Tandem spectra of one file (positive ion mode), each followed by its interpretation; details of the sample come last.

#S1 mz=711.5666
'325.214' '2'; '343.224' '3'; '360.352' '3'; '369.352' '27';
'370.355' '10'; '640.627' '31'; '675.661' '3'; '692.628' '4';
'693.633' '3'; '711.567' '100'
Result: Ion formula probably C47H76NaO3+. Eluted at 550 s.

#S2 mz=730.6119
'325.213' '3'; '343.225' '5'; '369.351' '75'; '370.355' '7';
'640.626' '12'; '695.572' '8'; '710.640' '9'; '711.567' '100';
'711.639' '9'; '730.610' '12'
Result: The ion is C49H80NO3+. A better scan would help confirm this. Much of the strong signal is not assigned to this ion. Eluted at 550 s.

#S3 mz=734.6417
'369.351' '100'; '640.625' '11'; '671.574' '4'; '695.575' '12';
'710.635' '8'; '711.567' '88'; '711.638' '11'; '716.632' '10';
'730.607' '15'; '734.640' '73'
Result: Ion formula probably C49H84NO3+. A better scan would help confirm this. Eluted at 550 s.

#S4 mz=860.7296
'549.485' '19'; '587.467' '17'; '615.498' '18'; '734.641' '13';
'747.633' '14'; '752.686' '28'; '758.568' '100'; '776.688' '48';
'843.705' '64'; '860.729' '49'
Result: The ion is C53H98NO7+. A better scan would help confirm this. Confidence 0.94. Eluted at 551 s.
Peak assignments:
- 860.729: C53H98NO7+ (precursor)
- 843.705: C53H95O7+
- 776.688: C52H90NO3+
- 752.686: C50H90NO3+
- 747.633: C50H83O4+
- 734.641: C46H86O6+•
- 615.498: C39H67O5+
- 587.467: C37H63O5+
- 549.485: C35H65O4+

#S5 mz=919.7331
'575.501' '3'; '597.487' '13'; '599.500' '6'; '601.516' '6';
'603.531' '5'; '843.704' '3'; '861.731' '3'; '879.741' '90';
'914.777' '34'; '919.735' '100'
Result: Ion formula probably C57H100NaO7+. Eluted at 551 s.

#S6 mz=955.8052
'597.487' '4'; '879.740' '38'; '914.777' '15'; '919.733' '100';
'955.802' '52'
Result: Ion formula probably C59H107N2O7+. This ion alone may not settle the call. Eluted at 552 s.

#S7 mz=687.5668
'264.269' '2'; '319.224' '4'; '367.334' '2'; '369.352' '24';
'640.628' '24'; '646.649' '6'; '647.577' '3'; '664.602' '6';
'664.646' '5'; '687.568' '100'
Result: The ion is C45H76NaO3+. This ion alone may not settle the call. Eluted at 553 s.

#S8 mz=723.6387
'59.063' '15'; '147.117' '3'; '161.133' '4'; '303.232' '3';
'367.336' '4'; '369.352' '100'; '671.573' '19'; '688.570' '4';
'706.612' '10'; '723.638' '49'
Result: Ion formula probably C47H83N2O3+. This ion alone may not settle the call. Confidence 0.84. Eluted at 554 s.
Peak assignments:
- 723.638: C47H83N2O3+ (precursor)
- 706.612: C47H80NO3+
- 369.352: C27H45+

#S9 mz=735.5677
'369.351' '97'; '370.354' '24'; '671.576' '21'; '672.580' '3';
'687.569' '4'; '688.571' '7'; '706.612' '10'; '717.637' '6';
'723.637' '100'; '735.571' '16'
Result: Ion formula probably C49H76NaO3+. Eluted at 554 s.

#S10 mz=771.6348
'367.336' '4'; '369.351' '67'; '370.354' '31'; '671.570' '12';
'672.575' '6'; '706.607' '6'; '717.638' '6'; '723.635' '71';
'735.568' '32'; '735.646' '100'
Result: Ion formula probably C44H88N2O6P+. A better scan would help confirm this. Eluted at 554 s.

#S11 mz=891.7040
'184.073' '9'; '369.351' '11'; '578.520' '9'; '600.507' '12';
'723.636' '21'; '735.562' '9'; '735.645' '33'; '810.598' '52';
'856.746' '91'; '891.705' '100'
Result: The ion is C55H96NaO7+. This ion alone may not settle the call. Eluted at 554 s.

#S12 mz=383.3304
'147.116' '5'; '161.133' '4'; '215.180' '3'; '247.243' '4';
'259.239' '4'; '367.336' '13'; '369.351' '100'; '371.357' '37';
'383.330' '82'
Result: The ion is C27H43O+. A better scan would help confirm this. Much of the strong signal is not assigned to this ion. Eluted at 556 s.

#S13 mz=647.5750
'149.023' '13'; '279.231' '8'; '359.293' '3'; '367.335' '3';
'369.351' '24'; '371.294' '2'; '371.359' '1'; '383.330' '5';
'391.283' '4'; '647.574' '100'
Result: C45H75O2+; most likely C45H74O2 as [M+H]+. No structure assigned. Likely class: Steroids and steroid derivatives. Confidence 0.76. Eluted at 556 s.
Peak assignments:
- 647.574: C45H75O2+ (precursor)
- 383.330: C27H43O+
- 371.294: C25H39O2+
- 369.351: C27H45+
- 367.335: C27H43+
- 359.293: C24H39O2+
- 279.231: C18H31O2+

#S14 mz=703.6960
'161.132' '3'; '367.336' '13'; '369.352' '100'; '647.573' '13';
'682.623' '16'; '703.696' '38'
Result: Formula candidates: C47H91O3+ (79% of fragment height). If right, neutral C47H90O3, [M+H]+. Under C47H91O3+: main product ions: 369.352 C27H45+, 367.336 C27H43+. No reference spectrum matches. Eluted at 556 s.

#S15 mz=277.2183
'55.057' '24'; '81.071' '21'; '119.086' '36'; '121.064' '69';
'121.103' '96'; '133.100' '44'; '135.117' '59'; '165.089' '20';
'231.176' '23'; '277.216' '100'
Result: Ion formula probably C18H29O2+. A better scan would help confirm this. Confidence 0.85. Eluted at 570 s.
Peak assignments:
- 277.216: C18H29O2+ (precursor)
- 231.176: C16H23O+
- 135.117: C10H15+
- 133.100: C10H13+
- 121.064: C8H9O+
- 119.086: C9H11+
- 81.071: C6H9+

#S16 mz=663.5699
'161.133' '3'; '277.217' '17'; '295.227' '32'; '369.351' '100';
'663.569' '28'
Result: C45H75O3+; most likely C45H74O3 as [M+H]+. No structure assigned. Likely class: Steroids and steroid derivatives. Confidence 1.00. Eluted at 570 s.
Chance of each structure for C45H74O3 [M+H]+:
- CCCCCc1oc(CCCCCCC(=O)OC2CCC3(C)C(=CCC4C3CCC3(C)C(C(C)CCCC(C)C)CCC43)C2)c(C)c1C (0.14)
- other (0.86)
Peak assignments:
- 663.569: C45H75O3+ (precursor)
- 369.351: C27H45+
- 295.227: C18H31O3+
- 277.217: C18H29O2+

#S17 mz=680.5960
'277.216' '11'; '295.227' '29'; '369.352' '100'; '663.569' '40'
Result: [M+NH4]+ of C45H74O3; a weak lead is CCCc1oc(CCCCCCCCC(=O)OC2CCC3(C)C(=CCC4C3CCC3(C)C(C(C)CCCC(C)C)CCC43)C2)c(C)c1C or something close to it. Confidence 0.53. Eluted at 571 s.
Chance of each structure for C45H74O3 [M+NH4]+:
- CCCCCc1oc(CCCCCCC(=O)OC2CCC3(C)C(=CCC4C3CCC3(C)C(C(C)CCCC(C)C)CCC43)C2)c(C)c1C (0.14)
- CCCc1oc(CCCCCCCCC(=O)OC2CCC3(C)C(=CCC4C3CCC3(C)C(C(C)CCCC(C)C)CCC43)C2)c(C)c1C (0.10)
- other (0.76)
Peak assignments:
- 663.569: C45H75O3+
- 369.352: C27H45+
- 295.227: C18H31O3+
- 277.216: C18H29O2+

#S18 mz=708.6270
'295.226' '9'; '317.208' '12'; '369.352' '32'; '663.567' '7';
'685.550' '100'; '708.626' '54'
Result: C47H82NO3+; most likely C47H78O3 as [M+NH4]+. No structure assigned. Much of the strong signal is not assigned to this ion. Eluted at 571 s.

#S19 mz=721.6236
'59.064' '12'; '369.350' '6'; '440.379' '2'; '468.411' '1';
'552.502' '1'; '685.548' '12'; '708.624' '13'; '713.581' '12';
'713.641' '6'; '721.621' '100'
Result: The ion is C47H81N2O3+. This ion alone may not settle the call. Eluted at 571 s.

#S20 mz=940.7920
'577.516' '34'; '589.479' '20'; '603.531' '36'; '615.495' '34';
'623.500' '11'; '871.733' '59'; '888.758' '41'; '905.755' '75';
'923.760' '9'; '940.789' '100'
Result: Ion formula probably C59H106NO7+. Eluted at 572 s.
Peak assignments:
- 940.789: C59H106NO7+ (precursor)
- 905.755: C59H101O6+
- 888.758: C59H100O5+•
- 871.733: C55H99O7+
- 623.500: C41H67O4+
- 615.495: C39H67O5+
- 603.531: C39H71O4+
- 589.479: C37H65O5+
- 577.516: C37H69O4+

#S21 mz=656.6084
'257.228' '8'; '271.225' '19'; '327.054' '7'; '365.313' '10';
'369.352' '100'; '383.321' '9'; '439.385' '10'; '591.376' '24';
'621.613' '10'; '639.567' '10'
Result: Formula candidates: C42H78N3O2+ (60% of fragment height). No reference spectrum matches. Eluted at 579 s.

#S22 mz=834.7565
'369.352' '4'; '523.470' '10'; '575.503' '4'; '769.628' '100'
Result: Ion formula probably C52H100NO6+. Much of the strong signal is not assigned to this ion. Eluted at 579 s.

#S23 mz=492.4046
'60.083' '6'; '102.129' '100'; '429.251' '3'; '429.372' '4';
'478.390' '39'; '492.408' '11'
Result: Ion formula probably C30H54NO4+. Confidence 0.50. Eluted at 581 s.
Peak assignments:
- 492.408: C30H54NO4+ (precursor)
- 478.390: C29H52NO4+
- 429.372: C29H49O2+
- 102.129: C6H16N+

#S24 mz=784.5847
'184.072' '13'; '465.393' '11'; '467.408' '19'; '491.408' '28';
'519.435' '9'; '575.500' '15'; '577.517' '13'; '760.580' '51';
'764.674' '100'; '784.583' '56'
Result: Ion formula probably C44H83NO8P+. A better scan would help confirm this. Eluted at 582 s.

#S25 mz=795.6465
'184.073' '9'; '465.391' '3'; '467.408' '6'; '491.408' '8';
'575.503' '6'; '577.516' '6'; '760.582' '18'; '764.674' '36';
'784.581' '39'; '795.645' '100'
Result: Ion formula probably C49H88NaO6+. This ion alone may not settle the call. Eluted at 582 s.

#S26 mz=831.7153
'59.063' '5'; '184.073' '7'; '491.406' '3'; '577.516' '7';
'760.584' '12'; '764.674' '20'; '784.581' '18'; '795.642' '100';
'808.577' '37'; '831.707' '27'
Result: Ion formula probably C51H95N2O6+. This ion alone may not settle the call. Much of the strong signal is not assigned to this ion. Eluted at 582 s.

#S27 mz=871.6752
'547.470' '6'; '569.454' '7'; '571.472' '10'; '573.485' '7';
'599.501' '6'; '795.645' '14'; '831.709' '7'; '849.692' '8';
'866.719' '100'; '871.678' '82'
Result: Ion formula probably C55H92NaO6+. Much of the strong signal is not assigned to this ion. Eluted at 582 s.

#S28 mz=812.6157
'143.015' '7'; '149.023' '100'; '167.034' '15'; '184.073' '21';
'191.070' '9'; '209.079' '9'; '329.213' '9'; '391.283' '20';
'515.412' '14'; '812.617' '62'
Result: Ion formula probably C46H87NO8P+. Confidence 0.70. Eluted at 584 s.
Peak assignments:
- 812.617: C46H87NO8P+ (precursor)
- 515.412: C33H55O4+
- 391.283: C24H39O4+
- 209.079: C11H13O4+
- 191.070: C11H11O3+
- 184.073: C5H15NO4P+
- 167.034: C8H7O4+
- 149.023: C8H5O3+

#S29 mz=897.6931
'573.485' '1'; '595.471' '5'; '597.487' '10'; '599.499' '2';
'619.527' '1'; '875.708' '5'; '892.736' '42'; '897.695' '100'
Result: The ion is C57H94NaO6+. Eluted at 585 s.

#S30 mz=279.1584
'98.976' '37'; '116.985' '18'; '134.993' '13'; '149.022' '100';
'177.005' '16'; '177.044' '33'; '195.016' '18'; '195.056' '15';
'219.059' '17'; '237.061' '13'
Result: C16H23O4+; most likely C16H22O4 as [M+H]+. No structure assigned. Much of the strong signal is not assigned to this ion. Eluted at 586 s.

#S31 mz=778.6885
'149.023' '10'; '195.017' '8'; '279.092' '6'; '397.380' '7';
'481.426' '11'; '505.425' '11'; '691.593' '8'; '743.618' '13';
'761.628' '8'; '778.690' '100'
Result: Ion formula probably C48H92NO6+. Confidence 0.74. Eluted at 586 s.
Peak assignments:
- 778.690: C48H92NO6+ (precursor)
- 505.425: C32H57O4+
- 481.426: C30H57O4+
- 397.380: C29H49+
- 149.023: C8H5O3+

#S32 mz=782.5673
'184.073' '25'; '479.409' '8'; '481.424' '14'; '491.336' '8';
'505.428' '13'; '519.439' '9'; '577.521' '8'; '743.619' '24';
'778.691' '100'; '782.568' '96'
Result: Ion formula probably C44H81NO8P+. Eluted at 586 s.

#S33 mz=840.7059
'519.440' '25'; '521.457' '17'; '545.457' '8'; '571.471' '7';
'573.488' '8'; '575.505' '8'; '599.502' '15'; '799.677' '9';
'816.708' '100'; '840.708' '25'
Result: Ion formula probably C53H94NO6+. Eluted at 587 s.

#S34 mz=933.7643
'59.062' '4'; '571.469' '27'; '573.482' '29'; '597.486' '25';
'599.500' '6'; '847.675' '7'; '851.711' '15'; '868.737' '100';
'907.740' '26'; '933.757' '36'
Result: Ion formula probably C59H101N2O6+. This ion alone may not settle the call. Confidence 0.73. Eluted at 588 s.
Peak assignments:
- 933.757: C59H101N2O6+ (precursor)
- 868.737: C55H98NO6+
- 851.711: C55H95O6+
- 847.675: C55H91O6+
- 573.482: C32H65N2O6+

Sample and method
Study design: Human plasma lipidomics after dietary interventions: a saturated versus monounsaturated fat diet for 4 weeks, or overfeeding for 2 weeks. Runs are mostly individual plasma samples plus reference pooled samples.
This injection: run type: pooled QC
Study: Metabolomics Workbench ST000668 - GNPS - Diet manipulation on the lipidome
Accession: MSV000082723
